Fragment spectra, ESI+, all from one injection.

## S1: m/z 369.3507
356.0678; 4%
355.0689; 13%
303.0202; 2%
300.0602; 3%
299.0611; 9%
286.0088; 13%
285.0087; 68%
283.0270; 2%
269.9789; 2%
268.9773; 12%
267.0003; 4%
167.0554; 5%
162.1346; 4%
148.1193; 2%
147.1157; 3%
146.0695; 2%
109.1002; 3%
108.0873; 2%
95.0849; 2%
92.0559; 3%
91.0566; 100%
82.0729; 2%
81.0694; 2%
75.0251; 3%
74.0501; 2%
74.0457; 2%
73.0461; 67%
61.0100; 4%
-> Reads as siloxane background ion. It comes off at 149 s.

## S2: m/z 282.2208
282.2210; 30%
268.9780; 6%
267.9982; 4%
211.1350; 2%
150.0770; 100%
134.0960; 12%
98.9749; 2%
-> Ion formula C20H28N+; adduct and structure open. A better scan would help confirm this. Much of the strong signal is not assigned to this ion. It comes off at 149 s.

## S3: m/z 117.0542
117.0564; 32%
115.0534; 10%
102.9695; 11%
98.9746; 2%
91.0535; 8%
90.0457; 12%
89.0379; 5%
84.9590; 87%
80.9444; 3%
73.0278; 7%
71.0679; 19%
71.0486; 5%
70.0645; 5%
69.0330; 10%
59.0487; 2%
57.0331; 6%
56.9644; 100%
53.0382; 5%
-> Best ion formula, uncertain: C5H9O3+. The call may need more than this one scan. Much of the strong signal is not assigned to this ion. It comes off at 150 s.

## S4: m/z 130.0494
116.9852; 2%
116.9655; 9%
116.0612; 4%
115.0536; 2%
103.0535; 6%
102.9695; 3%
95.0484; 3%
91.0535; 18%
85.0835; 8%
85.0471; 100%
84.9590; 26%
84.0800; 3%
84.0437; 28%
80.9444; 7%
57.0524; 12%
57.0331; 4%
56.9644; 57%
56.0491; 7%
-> Ion formula C5H8NO3+; adduct and structure open. A better scan would help confirm this. Much of the strong signal is not assigned to this ion. It comes off at 150 s.

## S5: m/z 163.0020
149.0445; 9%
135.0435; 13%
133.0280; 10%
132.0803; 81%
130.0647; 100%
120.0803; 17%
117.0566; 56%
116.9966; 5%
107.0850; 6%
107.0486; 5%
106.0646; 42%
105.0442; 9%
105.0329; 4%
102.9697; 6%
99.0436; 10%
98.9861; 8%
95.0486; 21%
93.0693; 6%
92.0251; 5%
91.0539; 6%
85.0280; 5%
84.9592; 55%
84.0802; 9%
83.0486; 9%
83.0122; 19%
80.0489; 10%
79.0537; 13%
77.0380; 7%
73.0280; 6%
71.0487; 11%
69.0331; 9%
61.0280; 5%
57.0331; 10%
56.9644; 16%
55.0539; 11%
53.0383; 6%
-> Low-mass fragments fit 83.0122 C4H3O2+. It comes off at 151 s.

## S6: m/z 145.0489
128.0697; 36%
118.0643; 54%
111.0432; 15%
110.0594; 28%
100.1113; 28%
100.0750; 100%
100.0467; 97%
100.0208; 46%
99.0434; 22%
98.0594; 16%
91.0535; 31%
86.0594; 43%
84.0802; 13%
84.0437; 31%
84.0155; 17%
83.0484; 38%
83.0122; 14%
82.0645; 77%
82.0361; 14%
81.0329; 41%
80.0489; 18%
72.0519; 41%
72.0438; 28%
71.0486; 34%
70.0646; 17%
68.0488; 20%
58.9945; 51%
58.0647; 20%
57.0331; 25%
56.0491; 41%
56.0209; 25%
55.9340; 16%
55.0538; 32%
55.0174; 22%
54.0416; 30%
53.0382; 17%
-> Mass differences fit CH2O2 to 99.0434, CH2O2 + H2O to 81.0329, C2H2O3 to 71.0486. Low-mass fragments fit 111.0432 C6H7O2+, 110.0594 C6H8NO+, 99.0434 C5H7O2+, 91.0535 C7H7+, 84.0437 C4H6NO+, 83.0484 C5H7O+, 83.0122 C4H3O2+, 82.0645 C5H8N+, 81.0329 C5H5O+, 80.0489 C5H6N+, 72.0438 C3H6NO+, 71.0486 C4H7O+, 68.0488 C4H6N+, 57.0331 C3H5O+, 55.0538 C4H7+, 55.0174 C3H3O+, 53.0382 C4H5+. Possible markers: 91.0535 (benzyl or tropylium), 84.0437 (glutamate or glutamine fragment). It comes off at 151 s.

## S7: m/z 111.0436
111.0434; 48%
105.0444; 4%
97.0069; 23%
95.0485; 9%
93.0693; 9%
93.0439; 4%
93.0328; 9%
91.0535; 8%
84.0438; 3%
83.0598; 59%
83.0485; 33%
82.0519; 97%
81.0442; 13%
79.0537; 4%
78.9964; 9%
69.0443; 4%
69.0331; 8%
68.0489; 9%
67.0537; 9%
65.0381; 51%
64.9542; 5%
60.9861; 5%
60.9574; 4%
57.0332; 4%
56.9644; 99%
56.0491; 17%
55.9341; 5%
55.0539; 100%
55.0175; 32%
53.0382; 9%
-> Ion C6H7O2+, likely [M+H]+ of C6H6O2; structure open. It comes off at 151 s.

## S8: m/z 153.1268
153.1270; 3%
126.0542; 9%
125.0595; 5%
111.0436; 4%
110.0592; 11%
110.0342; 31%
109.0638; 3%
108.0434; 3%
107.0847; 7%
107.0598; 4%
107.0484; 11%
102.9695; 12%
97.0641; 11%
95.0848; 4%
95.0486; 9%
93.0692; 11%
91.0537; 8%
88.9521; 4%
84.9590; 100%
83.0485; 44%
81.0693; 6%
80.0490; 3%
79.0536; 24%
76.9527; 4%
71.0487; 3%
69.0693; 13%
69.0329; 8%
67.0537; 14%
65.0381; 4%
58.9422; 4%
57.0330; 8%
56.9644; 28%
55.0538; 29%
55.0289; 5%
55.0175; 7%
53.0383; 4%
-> Ion C10H17O+, likely [M+H]+ of C10H16O; structure open. It comes off at 151 s.

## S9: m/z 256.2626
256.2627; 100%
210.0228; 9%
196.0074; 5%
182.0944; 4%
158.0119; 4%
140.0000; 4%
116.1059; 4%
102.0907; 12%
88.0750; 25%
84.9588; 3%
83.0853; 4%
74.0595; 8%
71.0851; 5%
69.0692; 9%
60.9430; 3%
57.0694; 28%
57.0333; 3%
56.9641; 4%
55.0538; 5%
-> Likely Palmitamide, CCCCCCCCCCCCCCCC(N)=O or a close isomer (C16H33NO, [M+H]+). Likely class: Fatty Acyls. It comes off at 152 s.
Assigned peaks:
- 55.0538 C4H7+
- 57.0333 C3H5O+
- 57.0694 C4H9+
- 69.0692 C5H9+
- 71.0851 C5H11+
- 74.0595 C3H8NO+
- 83.0853 C6H11+
- 88.0750 C4H10NO+
- 102.0907 C5H12NO+
- 116.1059 C6H14NO+
- 256.2627 precursor
Candidates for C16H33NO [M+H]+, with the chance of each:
- Palmitamide, CCCCCCCCCCCCCCCC(N)=O, p=0.44
- other, p=0.56

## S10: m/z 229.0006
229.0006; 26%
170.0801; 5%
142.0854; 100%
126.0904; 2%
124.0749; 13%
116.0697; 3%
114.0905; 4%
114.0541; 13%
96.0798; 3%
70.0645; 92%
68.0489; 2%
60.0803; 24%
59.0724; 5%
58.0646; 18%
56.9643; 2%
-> Unknown. It comes off at 152 s.

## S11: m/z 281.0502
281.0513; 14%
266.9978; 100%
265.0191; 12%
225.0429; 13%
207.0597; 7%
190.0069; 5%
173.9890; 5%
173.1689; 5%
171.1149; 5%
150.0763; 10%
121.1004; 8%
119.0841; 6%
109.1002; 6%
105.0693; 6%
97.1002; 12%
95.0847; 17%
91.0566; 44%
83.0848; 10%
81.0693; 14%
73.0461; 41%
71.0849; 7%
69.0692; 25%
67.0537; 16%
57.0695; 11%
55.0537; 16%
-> Reads as siloxane background ion. It comes off at 152 s.

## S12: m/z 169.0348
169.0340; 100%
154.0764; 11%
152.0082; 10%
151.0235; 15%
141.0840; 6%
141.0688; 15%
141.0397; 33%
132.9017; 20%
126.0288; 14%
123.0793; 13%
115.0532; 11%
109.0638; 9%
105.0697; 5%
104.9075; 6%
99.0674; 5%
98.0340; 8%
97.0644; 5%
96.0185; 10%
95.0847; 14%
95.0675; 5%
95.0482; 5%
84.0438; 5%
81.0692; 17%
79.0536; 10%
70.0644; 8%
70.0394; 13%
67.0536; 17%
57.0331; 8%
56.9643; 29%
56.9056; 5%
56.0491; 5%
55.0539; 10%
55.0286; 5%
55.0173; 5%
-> Likely Uric acid, O=c1[nH]c(=O)c2[nH]c(O)nc2[nH]1 or a close isomer (C5H4N4O3, [M+H]+). It comes off at 152 s.

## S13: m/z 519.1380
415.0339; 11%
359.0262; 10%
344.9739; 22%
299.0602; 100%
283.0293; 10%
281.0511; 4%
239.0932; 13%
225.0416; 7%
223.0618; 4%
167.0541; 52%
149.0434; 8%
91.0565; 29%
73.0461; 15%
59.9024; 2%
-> Reads as siloxane background ion. It comes off at 153 s.

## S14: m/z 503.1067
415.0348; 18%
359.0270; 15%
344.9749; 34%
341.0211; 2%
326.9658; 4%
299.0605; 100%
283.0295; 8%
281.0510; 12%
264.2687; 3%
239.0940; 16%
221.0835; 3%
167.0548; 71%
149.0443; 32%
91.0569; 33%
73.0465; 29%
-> Low-mass fragments fit 167.0548 C6H7N4O2+, 149.0443 C6H5N4O+. It comes off at 153 s.

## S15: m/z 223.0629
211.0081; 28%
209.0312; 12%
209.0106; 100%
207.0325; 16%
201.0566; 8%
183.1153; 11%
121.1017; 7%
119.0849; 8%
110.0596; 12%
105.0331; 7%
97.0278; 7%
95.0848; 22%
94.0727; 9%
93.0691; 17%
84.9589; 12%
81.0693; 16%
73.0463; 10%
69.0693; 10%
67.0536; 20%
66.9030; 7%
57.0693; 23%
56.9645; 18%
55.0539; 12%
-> Low-mass fragments fit 119.0849 C9H11+, 110.0596 C6H8NO+, 95.0848 C7H11+, 93.0691 C7H9+, 81.0693 C6H9+, 69.0693 C5H9+, 67.0536 C5H7+, 57.0693 C4H9+, 55.0539 C4H7+. It comes off at 153 s.

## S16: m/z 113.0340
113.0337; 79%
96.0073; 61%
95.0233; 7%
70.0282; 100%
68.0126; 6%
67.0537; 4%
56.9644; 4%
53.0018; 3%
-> [M+H]+ of C4H4N2O2; best candidate, uncertain: Uracil, O=c1cc[nH]c(=O)[nH]1. Likely class: Diazines. It comes off at 154 s.
Assigned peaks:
- 68.0126 C3H2NO+ (CH3NO lost)
- 70.0282 C3H4NO+ (HNCO lost)
- 95.0233 C4H3N2O+ (H2O lost)
- 96.0073 C4H2NO2+ (NH3 lost)
- 113.0337 precursor
Candidates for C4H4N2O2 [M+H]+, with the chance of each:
- Uracil, O=c1cc[nH]c(=O)[nH]1, p=0.61
- other, p=0.39

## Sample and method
Organism: Homo sapiens
Acquired on: Orbitrap Fusion Lumos
Material: plasma (NIST RM 8231 suite)
Extract: cold ethanol protein precipitation
Group: suite 2 material C
Method: C18 HSS T3, positive mode
Title: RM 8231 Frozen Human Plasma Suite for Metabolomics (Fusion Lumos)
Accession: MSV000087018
